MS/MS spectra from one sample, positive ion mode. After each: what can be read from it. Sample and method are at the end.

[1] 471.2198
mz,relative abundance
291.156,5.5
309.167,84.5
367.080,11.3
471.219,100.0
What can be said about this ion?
[M+Na]+ of C21H36O10; a weak lead is Atractyloside A, CC(C)(OC1OC(CO)C(O)C(O)C1O)C1CCC(O)(CO)C2CC(=O)C(C)(O)C2C1 or something close to it. (p = 0.56). It comes off at 252 s.
Possible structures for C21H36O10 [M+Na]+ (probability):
- Atractyloside A, CC(C)(OC1OC(CO)C(O)C(O)C1O)C1CCC(O)(CO)C2CC(=O)C(C)(O)C2C1 (24%)
- OCC1OC(OC2CC3C(O)CC(O)CC3OC2C2CCC(O)CC2)C(O)C(O)C1O (4%)
- something else (72%)
Peak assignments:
- 291.156 C15H24NaO4+
- 309.167 C15H26NaO5+
- 471.219 precursor

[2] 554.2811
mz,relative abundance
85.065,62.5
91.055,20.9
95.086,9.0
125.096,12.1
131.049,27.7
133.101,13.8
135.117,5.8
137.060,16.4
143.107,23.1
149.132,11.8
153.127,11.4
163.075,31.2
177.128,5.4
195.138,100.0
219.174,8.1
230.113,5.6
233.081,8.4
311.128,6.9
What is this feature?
C24H44NO13+; most likely C24H40O13 as [M+NH4]+. No structure assigned. This scan alone may not settle the call. (p = 0.80). It comes off at 271 s.
Peak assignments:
- 85.065 C5H9O+
- 91.055 C7H7+
- 95.086 C7H11+
- 125.096 C8H13O+
- 131.049 C9H7O+
- 133.101 C10H13+
- 135.117 C10H15+
- 137.060 C8H9O2+
- 143.107 C8H15O2+
- 149.132 C11H17+
- 153.127 C10H17O+
- 163.075 C10H11O2+
- 177.128 C12H17O+
- 195.138 C12H19O2+
- 219.174 C15H23O+
- 233.081 C13H13O4+

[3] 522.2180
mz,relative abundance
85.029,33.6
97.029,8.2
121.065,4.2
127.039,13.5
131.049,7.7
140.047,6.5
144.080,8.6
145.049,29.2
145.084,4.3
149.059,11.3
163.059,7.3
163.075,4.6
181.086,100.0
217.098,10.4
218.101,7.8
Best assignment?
[M+NH4]+ of C22H32O13; a weak lead is C=CCc1cc(OC)c(OC2OC(CO)C(O)C(O)C2O)c(OC2OC(CO)C(O)C(O)C2O)c1 or something close to it. Likely class: Organooxygen compounds. (p = 0.51). It comes off at 229 s.
Peak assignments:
- 85.029 C4H5O2+
- 97.029 C5H5O2+
- 121.065 C8H9O+
- 127.039 C6H7O3+
- 131.049 C9H7O+
- 145.049 C6H9O4+
- 149.059 C9H9O2+
- 163.059 C6H11O5+
- 163.075 C10H11O2+
- 181.086 C10H13O3+

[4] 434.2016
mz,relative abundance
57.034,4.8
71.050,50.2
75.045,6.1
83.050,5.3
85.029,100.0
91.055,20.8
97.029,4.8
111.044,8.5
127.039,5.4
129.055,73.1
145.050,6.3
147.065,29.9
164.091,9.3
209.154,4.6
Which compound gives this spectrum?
[M+NH4]+ of C19H28O10; a weak lead is CC1OC(OC2C(OCc3ccccc3)OC(CO)C(O)C2O)C(O)C(O)C1O or something close to it. (p = 0.52). It comes off at 235 s.
Possible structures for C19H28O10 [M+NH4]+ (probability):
- hydrangeifolin I, CC1OC(OCC2OC(OCc3ccccc3)C(O)C(O)C2O)C(O)C(O)C1O (15%)
- CC1OC(OC2C(OCc3ccccc3)OC(CO)C(O)C2O)C(O)C(O)C1O (12%)
- something else (73%)
Peak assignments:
- 57.034 C3H5O+
- 71.050 C4H7O+
- 75.045 C3H7O2+
- 83.050 C5H7O+
- 85.029 C4H5O2+
- 91.055 C7H7+
- 97.029 C5H5O2+
- 111.044 C6H7O2+
- 127.039 C6H7O3+
- 129.055 C6H9O3+
- 145.050 C6H9O4+
- 147.065 C6H11O4+
- 164.091 C6H14NO4+
- 209.154 C13H21O2+

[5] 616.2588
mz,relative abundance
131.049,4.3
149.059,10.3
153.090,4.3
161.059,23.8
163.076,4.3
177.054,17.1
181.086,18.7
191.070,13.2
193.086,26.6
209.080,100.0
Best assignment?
[M+NH4]+ of C28H38O14; a weak lead is COc1cc(C=CCO)cc(OC)c1OC(CO)C(O)c1cc(OC)c(OC2OC(CO)C(O)C(O)C2O)c(OC)c1 or something close to it. Likely class: Lignan glycosides. (p = 0.52). It comes off at 258 s.
Possible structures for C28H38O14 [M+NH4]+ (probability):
- COc1cc(C=CCO)cc(OC)c1OC(CO)C(O)c1cc(OC)c(OC2OC(CO)C(O)C(O)C2O)c(OC)c1 (11%)
- COc1cc(C(O)C(COC2OC(CO)C(O)C(O)C2O)Oc2c(OC)cc(C=CCO)cc2OC)cc(OC)c1O (9%)
- COc1cc(C(O)C(CO)Oc2c(OC)cc(C=CCOC3OC(CO)C(O)C(O)C3O)cc2OC)cc(OC)c1O (4%)
- COc1cc(C(O)C(COC2C(O)OC(CO)C(O)C2O)Oc2c(OC)cc(C=CCO)cc2OC)cc(OC)c1O (3%)
- something else (73%)
Peak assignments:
- 131.049 C9H7O+
- 149.059 C9H9O2+
- 153.090 C9H13O2+
- 161.059 C10H9O2+
- 163.076 C10H11O2+
- 177.054 C10H9O3+
- 181.086 C10H13O3+
- 191.070 C11H11O3+
- 193.086 C11H13O3+
- 209.080 C11H13O4+

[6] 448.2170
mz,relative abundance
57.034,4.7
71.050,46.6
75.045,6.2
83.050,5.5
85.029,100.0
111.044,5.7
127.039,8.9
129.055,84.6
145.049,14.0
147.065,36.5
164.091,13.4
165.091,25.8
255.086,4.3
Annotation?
[M+NH4]+ of C20H30O10; a weak lead is CC1OC(OC2C(O)C(CO)OC(OCCc3ccccc3)C2O)C(O)C(O)C1O or something close to it. Likely class: Organooxygen compounds. (p = 0.52). It comes off at 256 s.
Possible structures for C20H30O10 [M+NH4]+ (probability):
- 2-Phenylethyl D-rutinoside, CC1OC(OCC2OC(OCCc3ccccc3)C(O)C(O)C2O)C(O)C(O)C1O (30%)
- CC1OC(OC2C(O)C(CO)OC(OCCc3ccccc3)C2O)C(O)C(O)C1O (5%)
- CC1OC(OC2C(OCCc3ccccc3)OC(CO)C(O)C2O)C(O)C(O)C1O (4%)
- something else (61%)
Peak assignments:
- 57.034 C3H5O+
- 71.050 C4H7O+
- 75.045 C3H7O2+
- 83.050 C5H7O+
- 85.029 C4H5O2+
- 111.044 C6H7O2+
- 127.039 C6H7O3+
- 129.055 C6H9O3+
- 145.049 C6H9O4+
- 147.065 C6H11O4+
- 164.091 C6H14NO4+
- 165.091 C10H13O2+
- 255.086 C12H15O6+

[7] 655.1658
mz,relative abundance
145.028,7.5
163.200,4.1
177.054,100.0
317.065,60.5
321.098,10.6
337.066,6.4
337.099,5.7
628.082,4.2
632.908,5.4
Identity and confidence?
[M+H]+ of C32H30O15; a weak lead is isorhamnetin 3-O-(6"-O-feruloyl)-glucoside, COc1cc(C=CC(=O)OCC2OC(Oc3c(-c4ccc(O)c(OC)c4)oc4cc(O)cc(O)c4c3=O)C(O)C(O)C2O)ccc1O or something close to it. Likely class: Flavonoids. (p = 0.52). It comes off at 269 s.
Possible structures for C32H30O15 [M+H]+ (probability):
- isorhamnetin 3-O-(6"-O-feruloyl)-glucoside, COc1cc(C=CC(=O)OCC2OC(Oc3c(-c4ccc(O)c(OC)c4)oc4cc(O)cc(O)c4c3=O)C(O)C(O)C2O)ccc1O (39%)
- COc1cc(O)c2c(=O)c(OC3OC(COC(=O)C=Cc4ccc(O)c(OC)c4)C(O)C(O)C3O)c(-c3ccc(O)c(O)c3)oc2c1 (in silico) (4%)
- something else (57%)
Peak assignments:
- 145.028 C9H5O2+
- 177.054 C10H9O3+
- 317.065 C16H13O7+
- 321.098 C16H17O7+

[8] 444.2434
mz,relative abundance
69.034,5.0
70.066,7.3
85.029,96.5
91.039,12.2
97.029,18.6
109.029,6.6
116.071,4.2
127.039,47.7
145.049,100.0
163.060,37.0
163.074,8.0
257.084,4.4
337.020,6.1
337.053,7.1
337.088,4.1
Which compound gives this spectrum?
[M+NH4]+ of C18H34O11; a weak lead is CCCCCCOC1OC(COC2OC(CO)C(O)C(O)C2O)C(O)C(O)C1O or something close to it. Likely class: Fatty Acyls. (p = 0.51). It comes off at 260 s.
Possible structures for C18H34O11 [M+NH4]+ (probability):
- CCCCCCOC1OC(CO)C(OC2OC(CO)C(O)C(O)C2O)C(O)C1O (25%)
- CCCCCCOC1OC(COC2OC(CO)C(O)C(O)C2O)C(O)C(O)C1O (4%)
- something else (71%)
Peak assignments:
- 69.034 C4H5O+
- 85.029 C4H5O2+
- 91.039 C3H7O3+
- 97.029 C5H5O2+
- 109.029 C6H5O2+
- 127.039 C6H7O3+
- 145.049 C6H9O4+
- 163.060 C6H11O5+

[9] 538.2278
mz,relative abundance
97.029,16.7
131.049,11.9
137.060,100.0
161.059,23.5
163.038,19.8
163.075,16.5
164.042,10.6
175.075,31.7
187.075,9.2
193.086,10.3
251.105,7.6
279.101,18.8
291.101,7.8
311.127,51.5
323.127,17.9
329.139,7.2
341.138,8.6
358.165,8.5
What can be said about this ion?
[M+NH4]+ of C26H32O11; a weak lead is COc1cc(C2Oc3c(OC)cc(C=CCO)cc3C2COC2OC(CO)C(O)C(O)C2O)ccc1O or something close to it. (p = 0.51). It comes off at 266 s.
Possible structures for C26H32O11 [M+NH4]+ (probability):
- Dehydrodiconiferyl alcohol 4-O-beta-D-glucopyranoside, COc1cc(C2Oc3c(OC)cc(C=CCO)cc3C2CO)ccc1OC1OC(CO)C(O)C(O)C1O (30%)
- COc1cc(C2Oc3c(OC)cc(C=CCO)cc3C2COC2OC(CO)C(O)C(O)C2O)ccc1O (5%)
- COc1cc(C2Oc3c(OC)cc(C=CCOC4OC(CO)C(O)C(O)C4O)cc3C2CO)ccc1O (5%)
- something else (60%)
Peak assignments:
- 97.029 C5H5O2+
- 131.049 C9H7O+
- 137.060 C8H9O2+
- 161.059 C10H9O2+
- 163.038 C9H7O3+
- 163.075 C10H11O2+
- 175.075 C11H11O2+
- 187.075 C12H11O2+
- 193.086 C11H13O3+
- 279.101 C18H15O3+
- 291.101 C19H15O3+
- 311.127 C19H19O4+
- 329.139 C19H21O5+
- 341.138 C20H21O5+
- 358.165 C20H24NO5+

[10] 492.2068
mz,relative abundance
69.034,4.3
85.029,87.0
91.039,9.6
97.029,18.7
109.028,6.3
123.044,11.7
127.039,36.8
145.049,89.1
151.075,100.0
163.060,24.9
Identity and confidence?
[M+NH4]+ of C21H30O12; probably C=CCc1ccc(OC2OC(COC3OC(CO)C(O)C(O)C3O)C(O)C(O)C2O)c(O)c1 or a near isomer. Likely class: Organooxygen compounds. (p = 0.82). It comes off at 247 s.
Peak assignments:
- 69.034 C4H5O+
- 85.029 C4H5O2+
- 91.039 C3H7O3+
- 97.029 C5H5O2+
- 109.028 C6H5O2+
- 123.044 C7H7O2+
- 127.039 C6H7O3+
- 145.049 C6H9O4+
- 151.075 C9H11O2+
- 163.060 C6H11O5+

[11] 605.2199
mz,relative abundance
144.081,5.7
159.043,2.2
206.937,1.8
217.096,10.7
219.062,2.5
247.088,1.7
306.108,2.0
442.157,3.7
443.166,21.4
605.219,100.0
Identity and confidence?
Ion formula probably C28H38NaO13+. This scan alone may not settle the call. (p = 0.83). It comes off at 231 s.
Peak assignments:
- 159.043 C8H8NaO2+
- 219.062 C10H12NaO4+
- 443.166 C22H28NaO8+
- 605.219 precursor

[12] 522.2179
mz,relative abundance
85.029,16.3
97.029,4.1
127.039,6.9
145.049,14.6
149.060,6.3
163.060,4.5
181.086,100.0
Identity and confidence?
[M+NH4]+ of C22H32O13; a weak lead is C=CCc1cc(OC)c(OC2OC(CO)C(O)C(O)C2O)c(OC2OC(CO)C(O)C(O)C2O)c1 or something close to it. Likely class: Organooxygen compounds. (p = 0.51). It comes off at 250 s.
Peak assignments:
- 85.029 C4H5O2+
- 97.029 C5H5O2+
- 127.039 C6H7O3+
- 145.049 C6H9O4+
- 149.060 C9H9O2+
- 163.060 C6H11O5+
- 181.086 C10H13O3+

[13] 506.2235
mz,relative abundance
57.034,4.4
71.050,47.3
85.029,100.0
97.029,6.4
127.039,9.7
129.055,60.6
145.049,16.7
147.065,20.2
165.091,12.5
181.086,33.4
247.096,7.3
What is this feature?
[M+NH4]+ of C22H32O12; a weak lead is C=CCc1cc(OC)c(O)c(OC2OC(COC3OC(C)C(O)C(O)C3O)C(O)C(O)C2O)c1 or something close to it. Likely class: Organooxygen compounds. (p = 0.51). It comes off at 273 s.
Possible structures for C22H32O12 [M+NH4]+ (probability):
- C=CCc1cc(OC)c(O)c(OC2OC(COC3OC(C)C(O)C(O)C3O)C(O)C(O)C2O)c1 (19%)
- COc1cc(C=CCO)ccc1OC1OC(COC2OC(C)C(O)C(O)C2O)C(O)C(O)C1O (3%)
- something else (78%)
Peak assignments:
- 57.034 C3H5O+
- 71.050 C4H7O+
- 85.029 C4H5O2+
- 97.029 C5H5O2+
- 127.039 C6H7O3+
- 129.055 C6H9O3+
- 145.049 C6H9O4+
- 147.065 C6H11O4+
- 165.091 C10H13O2+
- 181.086 C10H13O3+
- 247.096 C14H15O4+

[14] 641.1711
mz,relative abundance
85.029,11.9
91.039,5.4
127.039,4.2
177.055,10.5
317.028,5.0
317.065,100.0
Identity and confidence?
C28H33O17+; most likely C28H32O17 as [M+H]+. No structure assigned. Likely class: Flavonoids. (p = 0.92). It comes off at 262 s.
Possible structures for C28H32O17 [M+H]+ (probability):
- Isorhamnetin 3-gentiobioside, COc1cc(-c2oc3cc(O)cc(O)c3c(=O)c2OC2OC(COC3OC(CO)C(O)C(O)C3O)C(O)C(O)C2O)ccc1O (30%)
- Isorhamnetin 3-sophoroside, COc1cc(-c2oc3cc(O)cc(O)c3c(=O)c2OC2OC(CO)C(O)C(O)C2OC2OC(CO)C(O)C(O)C2O)ccc1O (9%)
- RH-Mpap, COc1cc(O)c2c(=O)c(OC3OC(CO)C(O)C(O)C3OC3OC(CO)C(O)C(O)C3O)c(-c3ccc(O)c(O)c3)oc2c1 (3%)
- something else (58%)
Peak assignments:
- 85.029 C4H5O2+
- 91.039 C3H7O3+
- 127.039 C6H7O3+
- 177.055 C10H9O3+
- 317.028 C15H9O8+
- 317.065 C16H13O7+

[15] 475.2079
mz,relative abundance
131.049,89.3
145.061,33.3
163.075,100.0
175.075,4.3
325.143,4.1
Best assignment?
Formula candidates: C24H31N2O8+ (score 0.14, explains 100%). Fragments with one fitting formula: 145.061 C5H9N2O3+. It comes off at 271 s.

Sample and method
Species: Alpinia officinarum
Acquired on: Orbitrap Fusion
Material: stem
Setting: botanical garden, adult live plants
Dataset: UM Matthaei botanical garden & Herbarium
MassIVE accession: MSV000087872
